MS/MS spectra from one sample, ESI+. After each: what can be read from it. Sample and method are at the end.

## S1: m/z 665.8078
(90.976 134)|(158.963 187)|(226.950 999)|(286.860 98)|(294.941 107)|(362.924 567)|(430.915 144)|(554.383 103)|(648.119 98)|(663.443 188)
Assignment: Likely inorganic or metal-containing ion. A better scan would help confirm this. (p = 0.73). Retention time: 595 s.

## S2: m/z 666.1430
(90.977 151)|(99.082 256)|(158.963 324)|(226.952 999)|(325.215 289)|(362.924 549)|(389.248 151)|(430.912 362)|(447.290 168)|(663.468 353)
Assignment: Likely inorganic or metal-containing ion. (p = 0.80). Retention time: 597 s.

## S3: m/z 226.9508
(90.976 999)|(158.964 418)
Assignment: Likely inorganic or metal-containing ion. (p = 0.80). Retention time: 600 s.

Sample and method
Sample origin: Homo sapiens
Instrument: maXis
Preparation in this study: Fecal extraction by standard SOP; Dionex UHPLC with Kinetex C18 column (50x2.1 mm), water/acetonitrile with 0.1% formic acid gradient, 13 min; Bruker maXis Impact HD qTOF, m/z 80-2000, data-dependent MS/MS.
Material: feces
Data set: Danone fermentation study
Keywords: fecal, fermentation, fermented foods
